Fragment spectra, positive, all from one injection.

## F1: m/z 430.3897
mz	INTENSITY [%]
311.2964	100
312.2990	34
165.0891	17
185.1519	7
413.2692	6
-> The ion is C25H52NO4+. A better scan would help confirm this. Elutes at 7.5 min.

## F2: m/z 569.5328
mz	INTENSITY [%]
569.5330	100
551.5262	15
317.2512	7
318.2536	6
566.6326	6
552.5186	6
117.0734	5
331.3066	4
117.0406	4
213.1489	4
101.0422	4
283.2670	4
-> Reads as inorganic or metal-containing ion. A better scan would help confirm this. Elutes at 8.5 min.

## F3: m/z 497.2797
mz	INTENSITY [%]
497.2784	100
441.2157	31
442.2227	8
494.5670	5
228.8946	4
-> Ion C28H43NaO4P+, likely [M+Na]+ of C28H43O4P; structure open. Likely class: Organic phosphoric acids and derivatives. This ion alone may not settle the call. Elutes at 8.5 min.
Annotated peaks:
  497.2784: C28H43NaO4P+ precursor
  442.2227: C24H36NaO4P+•
  441.2157: C24H35NaO4P+

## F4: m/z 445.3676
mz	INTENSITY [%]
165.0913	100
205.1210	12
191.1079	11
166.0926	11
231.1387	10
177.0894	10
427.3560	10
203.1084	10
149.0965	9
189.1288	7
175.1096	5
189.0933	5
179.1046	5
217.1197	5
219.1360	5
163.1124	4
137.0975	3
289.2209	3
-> The ion is C29H49O3+. Likely class: Prenol lipids. A better scan would help confirm this. Elutes at 8.3 min.
Annotated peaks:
  427.3560: C29H47O2+
  231.1387: C15H19O2+
  165.0913: C10H13O2+
  149.0965: C10H13O+

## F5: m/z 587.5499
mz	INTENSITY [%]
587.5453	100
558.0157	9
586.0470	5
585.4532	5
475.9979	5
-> The ion is C36H72N2NaO2+. This ion alone may not settle the call. Elutes at 10.6 min.

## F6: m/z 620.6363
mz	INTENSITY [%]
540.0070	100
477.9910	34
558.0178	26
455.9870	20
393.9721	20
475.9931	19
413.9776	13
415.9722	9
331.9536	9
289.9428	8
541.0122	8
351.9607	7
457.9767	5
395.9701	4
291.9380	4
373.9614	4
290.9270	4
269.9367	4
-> Reads as inorganic or metal-containing ion. Elutes at 10.0 min.

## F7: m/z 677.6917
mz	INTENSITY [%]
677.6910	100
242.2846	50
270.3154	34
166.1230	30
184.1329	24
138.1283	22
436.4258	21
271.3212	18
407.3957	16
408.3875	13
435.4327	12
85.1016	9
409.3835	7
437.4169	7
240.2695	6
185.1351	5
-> Formula candidates: C44H89N2O2+ (score 0.63, explains 68%). The first would be C44H88N2O2 as [M+H]+. Assuming C44H89N2O2+: fragment formulas: 435.4327 C28H55N2O+, 270.3154 C18H40N+, 242.2846 C16H36N+, 240.2695 C16H34N+, 184.1329 C10H18NO2+, 166.1230 C10H16NO+, 138.1283 C9H16N+, 85.1016 C6H13+. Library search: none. Elutes at 10.8 min.

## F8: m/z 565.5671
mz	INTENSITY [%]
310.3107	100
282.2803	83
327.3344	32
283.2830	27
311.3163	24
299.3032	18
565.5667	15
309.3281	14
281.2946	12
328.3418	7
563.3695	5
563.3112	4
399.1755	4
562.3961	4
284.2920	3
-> Best ion formula, uncertain: C36H73N2O2+. The call may need more than this one scan. Elutes at 10.6 min.
Candidates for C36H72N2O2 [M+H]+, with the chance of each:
  N-[2-(hexadecanoylamino)ethyl]octadecanamide, CCCCCCCCCCCCCCCCCC(=O)NCCNC(=O)CCCCCCCCCCCCCCC 0.11
  CCCCCCCCCCCCCCCC(=O)NCCN(CC)C(=O)CCCCCCCCCCCCCCC (in silico) 0.05
  none of these 0.84
Annotated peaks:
  565.5667: C36H73N2O2+ precursor
  310.3107: C20H40NO+
  282.2803: C18H36NO+
  281.2946: C18H37N2+

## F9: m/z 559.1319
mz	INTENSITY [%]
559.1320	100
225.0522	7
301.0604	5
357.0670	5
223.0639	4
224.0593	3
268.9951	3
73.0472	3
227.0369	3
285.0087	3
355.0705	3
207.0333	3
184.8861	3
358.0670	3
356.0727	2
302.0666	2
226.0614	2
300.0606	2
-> Reads as siloxane background ion. A better scan would help confirm this. Elutes at 8.5 min.

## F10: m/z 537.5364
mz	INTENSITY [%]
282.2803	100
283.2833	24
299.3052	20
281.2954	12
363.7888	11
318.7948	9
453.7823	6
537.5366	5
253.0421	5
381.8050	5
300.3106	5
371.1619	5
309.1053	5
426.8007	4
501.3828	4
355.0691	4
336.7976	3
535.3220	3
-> [M+H]+ of C34H68N2O2; a weak lead is N-[2-(hexadecanoylamino)ethyl]hexadecanamide, CCCCCCCCCCCCCCCC(=O)NCCNC(=O)CCCCCCCCCCCCCCC or something close to it. Likely class: Fatty Acyls. Elutes at 10.2 min.
Candidates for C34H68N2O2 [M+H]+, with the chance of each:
  N-[2-(hexadecanoylamino)ethyl]hexadecanamide, CCCCCCCCCCCCCCCC(=O)NCCNC(=O)CCCCCCCCCCCCCCC 0.65
  none of these 0.35
Annotated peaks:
  537.5366: C34H69N2O2+ precursor
  299.3052: C18H39N2O+
  282.2803: C18H36NO+
  281.2954: C18H37N2+

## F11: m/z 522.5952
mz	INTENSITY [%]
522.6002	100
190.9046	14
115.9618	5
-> Best ion formula, uncertain: C36H76N+. A better scan would help confirm this. Elutes at 10.2 min.

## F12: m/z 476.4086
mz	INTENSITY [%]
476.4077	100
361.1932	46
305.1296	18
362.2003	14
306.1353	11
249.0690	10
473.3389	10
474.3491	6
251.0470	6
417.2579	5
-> The ion is C28H55NNaO3+. This ion alone may not settle the call. Elutes at 9.3 min.

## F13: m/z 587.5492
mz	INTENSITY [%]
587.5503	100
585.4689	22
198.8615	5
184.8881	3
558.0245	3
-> The ion is C36H72N2NaO2+. This ion alone may not settle the call. Elutes at 10.0 min.

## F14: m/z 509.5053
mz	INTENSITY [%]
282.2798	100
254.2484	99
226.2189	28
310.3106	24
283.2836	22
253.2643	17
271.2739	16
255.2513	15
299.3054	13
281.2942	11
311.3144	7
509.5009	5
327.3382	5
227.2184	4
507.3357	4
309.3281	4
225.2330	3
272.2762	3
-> [M+H]+ of C32H64N2O2; a weak lead is N-[2-(tetradecanoylamino)ethyl]hexadecanamide, CCCCCCCCCCCCCCCC(=O)NCCNC(=O)CCCCCCCCCCCCC or something close to it. Elutes at 10.7 min.
Candidates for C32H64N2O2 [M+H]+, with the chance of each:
  N-[2-(tetradecanoylamino)ethyl]hexadecanamide, CCCCCCCCCCCCCCCC(=O)NCCNC(=O)CCCCCCCCCCCCC 0.50
  none of these 0.50
Annotated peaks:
  509.5009: C32H65N2O2+ precursor
  327.3382: C20H43N2O+
  310.3106: C20H40NO+
  299.3054: C18H39N2O+
  282.2798: C18H36NO+
  281.2942: C18H37N2+
  271.2739: C16H35N2O+
  254.2484: C16H32NO+
  253.2643: C16H33N2+

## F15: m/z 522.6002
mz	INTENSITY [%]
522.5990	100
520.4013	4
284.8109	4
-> Best ion formula, uncertain: C36H76N+. A better scan would help confirm this. Elutes at 9.5 min.

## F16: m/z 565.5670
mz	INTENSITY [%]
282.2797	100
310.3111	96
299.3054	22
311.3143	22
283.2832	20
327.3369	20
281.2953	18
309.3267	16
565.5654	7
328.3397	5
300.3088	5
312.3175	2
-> Likely N-[2-(hexadecanoylamino)ethyl]octadecanamide, CCCCCCCCCCCCCCCCCC(=O)NCCNC(=O)CCCCCCCCCCCCCCC or a close isomer (C36H72N2O2, [M+H]+). Likely class: Fatty Acyls. Elutes at 10.1 min.
Candidates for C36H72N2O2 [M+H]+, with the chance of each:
  N-[2-(hexadecanoylamino)ethyl]octadecanamide, CCCCCCCCCCCCCCCCCC(=O)NCCNC(=O)CCCCCCCCCCCCCCC 0.73
  none of these 0.27
Annotated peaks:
  565.5654: C36H73N2O2+ precursor
  327.3369: C20H43N2O+
  310.3111: C20H40NO+
  309.3267: C20H41N2+
  299.3054: C18H39N2O+
  282.2797: C18H36NO+
  281.2953: C18H37N2+

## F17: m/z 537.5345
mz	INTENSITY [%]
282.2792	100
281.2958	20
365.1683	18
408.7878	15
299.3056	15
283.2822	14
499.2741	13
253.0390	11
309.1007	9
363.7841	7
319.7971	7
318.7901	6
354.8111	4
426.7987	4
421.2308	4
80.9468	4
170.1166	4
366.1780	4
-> Ion C34H69N2O2+, likely [M+H]+ of C34H68N2O2; structure open. Likely class: Fatty Acyls. Elutes at 9.9 min.
Candidates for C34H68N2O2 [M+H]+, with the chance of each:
  N-[2-(hexadecanoylamino)ethyl]hexadecanamide, CCCCCCCCCCCCCCCC(=O)NCCNC(=O)CCCCCCCCCCCCCCC 0.39
  2-hexyl-N-[2-(2-hexyldecanoylamino)ethyl]decanamide, CCCCCCCCC(CCCCCC)C(=O)NCCNC(=O)C(CCCCCC)CCCCCCCC 0.04
  none of these 0.57
Annotated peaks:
  299.3056: C18H39N2O+
  282.2792: C18H36NO+
  281.2958: C18H37N2+

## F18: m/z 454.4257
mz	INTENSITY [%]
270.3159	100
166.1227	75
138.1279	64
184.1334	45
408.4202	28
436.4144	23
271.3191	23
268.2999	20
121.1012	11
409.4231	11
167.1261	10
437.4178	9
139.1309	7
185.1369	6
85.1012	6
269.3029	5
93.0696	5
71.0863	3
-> [M+H]+ of C28H55NO3; a weak lead is 10-(octadecylamino)-10-oxodecanoic acid, CCCCCCCCCCCCCCCCCCNC(=O)CCCCCCCCC(=O)O or something close to it. Likely class: Fatty Acyls. Elutes at 9.3 min.
Candidates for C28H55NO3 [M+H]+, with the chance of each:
  10-(octadecylamino)-10-oxodecanoic acid, CCCCCCCCCCCCCCCCCCNC(=O)CCCCCCCCC(=O)O 0.69
  none of these 0.31
Annotated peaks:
  436.4144: C28H54NO2+
  408.4202: C27H54NO+
  270.3159: C18H40N+
  268.2999: C18H38N+
  184.1334: C10H18NO2+
  166.1227: C10H16NO+
  138.1279: C9H16N+
  121.1012: C9H13+
  93.0696: C7H9+
  85.1012: C6H13+

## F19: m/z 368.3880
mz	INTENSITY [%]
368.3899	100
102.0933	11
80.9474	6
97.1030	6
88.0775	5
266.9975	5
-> Best ion formula, uncertain: C24H50NO+. A better scan would help confirm this. Elutes at 10.5 min.

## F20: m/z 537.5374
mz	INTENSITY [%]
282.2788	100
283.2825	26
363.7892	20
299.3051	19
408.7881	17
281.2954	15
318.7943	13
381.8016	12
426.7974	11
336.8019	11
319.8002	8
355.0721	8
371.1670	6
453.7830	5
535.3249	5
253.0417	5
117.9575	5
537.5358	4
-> [M+H]+ of C34H68N2O2; a weak lead is N-[2-(hexadecanoylamino)ethyl]hexadecanamide, CCCCCCCCCCCCCCCC(=O)NCCNC(=O)CCCCCCCCCCCCCCC or something close to it. Elutes at 10.8 min.
Candidates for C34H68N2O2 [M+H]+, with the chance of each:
  N-[2-(hexadecanoylamino)ethyl]hexadecanamide, CCCCCCCCCCCCCCCC(=O)NCCNC(=O)CCCCCCCCCCCCCCC 0.63
  none of these 0.37
Annotated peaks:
  537.5358: C34H69N2O2+ precursor
  299.3051: C18H39N2O+
  282.2788: C18H36NO+
  281.2954: C18H37N2+

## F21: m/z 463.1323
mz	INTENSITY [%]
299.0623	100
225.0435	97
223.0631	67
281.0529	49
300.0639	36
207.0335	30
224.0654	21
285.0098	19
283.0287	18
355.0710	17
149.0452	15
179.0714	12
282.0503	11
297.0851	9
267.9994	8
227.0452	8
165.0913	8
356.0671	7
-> No formula scored well. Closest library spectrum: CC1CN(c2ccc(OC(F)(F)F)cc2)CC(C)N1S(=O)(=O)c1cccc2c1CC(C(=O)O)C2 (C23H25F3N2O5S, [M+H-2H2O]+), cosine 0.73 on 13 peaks; too weak to name it. Elutes at 7.9 min.

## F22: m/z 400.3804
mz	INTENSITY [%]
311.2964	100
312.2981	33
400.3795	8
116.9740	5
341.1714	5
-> The ion is C24H50NO3+. A better scan would help confirm this. Elutes at 7.7 min.

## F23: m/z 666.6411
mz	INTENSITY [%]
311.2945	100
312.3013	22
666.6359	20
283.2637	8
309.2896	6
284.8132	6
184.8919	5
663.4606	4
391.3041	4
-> Best ion formula, uncertain: C42H84NO4+. Elutes at 9.2 min.
Candidates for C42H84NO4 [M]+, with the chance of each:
  dimethylbis[2-(octadecanoyloxy)ethyl]azanium, CCCCCCCCCCCCCCCCCC(=O)OCC[N+](C)(C)CCOC(=O)CCCCCCCCCCCCCCCCC 0.30
  none of these 0.70
Annotated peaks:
  666.6359: C42H84NO4+ precursor
  311.2945: C20H39O2+
  283.2637: C18H35O2+

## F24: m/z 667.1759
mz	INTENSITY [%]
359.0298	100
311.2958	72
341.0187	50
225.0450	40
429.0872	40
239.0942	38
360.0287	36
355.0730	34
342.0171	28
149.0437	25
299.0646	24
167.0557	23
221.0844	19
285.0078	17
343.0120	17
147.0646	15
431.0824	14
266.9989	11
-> Reads as siloxane background ion. Elutes at 9.6 min.

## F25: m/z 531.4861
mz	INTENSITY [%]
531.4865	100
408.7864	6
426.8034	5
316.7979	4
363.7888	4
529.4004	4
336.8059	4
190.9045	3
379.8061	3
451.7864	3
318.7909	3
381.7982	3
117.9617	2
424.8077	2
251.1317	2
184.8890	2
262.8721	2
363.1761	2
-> The ion is C32H64N2NaO2+. This ion alone may not settle the call. Elutes at 10.7 min.

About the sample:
Organism or sample type: Acinonyx jubatus
Acquired on: maXis
Preparation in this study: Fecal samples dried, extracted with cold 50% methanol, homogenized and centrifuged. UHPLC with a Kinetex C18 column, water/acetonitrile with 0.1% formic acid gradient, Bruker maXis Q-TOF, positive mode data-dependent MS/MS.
Treatment: diet transition phase 2
Extract: 50% methanol
Material: feces
Method: C18 UHPLC, maXis Q-TOF, positive mode
Study: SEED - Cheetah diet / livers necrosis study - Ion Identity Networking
